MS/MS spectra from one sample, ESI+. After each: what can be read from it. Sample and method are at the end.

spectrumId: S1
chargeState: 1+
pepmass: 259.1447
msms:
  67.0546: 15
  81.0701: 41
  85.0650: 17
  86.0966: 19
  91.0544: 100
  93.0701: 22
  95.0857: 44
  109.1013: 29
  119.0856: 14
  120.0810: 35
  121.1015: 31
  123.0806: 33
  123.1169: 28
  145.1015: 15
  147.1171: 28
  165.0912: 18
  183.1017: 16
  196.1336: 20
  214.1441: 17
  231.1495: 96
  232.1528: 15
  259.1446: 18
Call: Ion formula probably C15H19N2O2+. The call may need more than this one scan. Confidence 0.63. Retention time: 2.8 min.
Chance of each structure for C15H18N2O2 [M+H]+: CCOC(=O)C1Cc2c([nH]c3ccccc23)C(C)N1: 0.22; CCOC(=O)C1NCc2[nH]c3ccccc3c2C1C: 0.05; other: 0.73
Peaks: 67.0546 C5H7+; 81.0701 C6H9+; 85.0650 C5H9O+; 86.0966 C5H12N+; 91.0544 C7H7+; 93.0701 C7H9+; 95.0857 C7H11+; 109.1013 C8H13+; 119.0856 C9H11+; 120.0810 C8H10N+; 121.1015 C9H13+; 123.0806 C8H11O+; 123.1169 C9H15+; 145.1015 C11H13+; 147.1171 C11H15+; 165.0912 C10H13O2+; 231.1495 C14H19N2O+; 259.1446 C15H19N2O2+ (precursor)

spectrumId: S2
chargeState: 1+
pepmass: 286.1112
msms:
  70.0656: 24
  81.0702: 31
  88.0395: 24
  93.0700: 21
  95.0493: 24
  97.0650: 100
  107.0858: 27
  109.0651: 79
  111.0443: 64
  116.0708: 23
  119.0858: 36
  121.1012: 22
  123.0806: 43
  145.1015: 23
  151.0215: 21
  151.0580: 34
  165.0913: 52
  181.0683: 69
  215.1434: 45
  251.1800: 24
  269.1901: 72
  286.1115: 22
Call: Ion formula probably C13H20NO4S+. Confidence 0.69. Retention time: 2.9 min.
Peaks: 70.0656 C4H8N+; 81.0702 C6H9+; 88.0395 C3H6NO2+; 93.0700 C7H9+; 95.0493 C6H7O+; 97.0650 C6H9O+; 107.0858 C8H11+; 109.0651 C7H9O+; 111.0443 C6H7O2+; 116.0708 C5H10NO2+; 119.0858 C9H11+; 121.1012 C9H13+; 123.0806 C8H11O+; 145.1015 C11H13+; 151.0215 C8H7OS+; 151.0580 C9H11S+; 165.0913 C10H13O2+; 181.0683 C10H13OS+; 286.1115 C13H20NO4S+ (precursor)

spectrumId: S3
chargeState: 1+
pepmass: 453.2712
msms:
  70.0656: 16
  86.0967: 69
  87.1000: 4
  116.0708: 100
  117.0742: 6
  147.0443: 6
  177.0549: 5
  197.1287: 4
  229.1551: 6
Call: Ion C22H37N4O6+, likely [M+H]+ of C22H36N4O6; structure open. Confidence 0.78. Retention time: 2.9 min.
Peaks: 70.0656 C4H8N+; 86.0967 C5H12N+; 116.0708 C5H10NO2+; 147.0443 C9H7O2+; 177.0549 C10H9O3+; 197.1287 C10H17N2O2+; 229.1551 C11H21N2O3+

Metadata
Sample origin: Mus musculus
Instrument: Q Exactive
Run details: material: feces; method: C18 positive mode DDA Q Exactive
Data set: Maternal Infant Mouse Antibiotics
Keywords: antibiotics, milk
MassIVE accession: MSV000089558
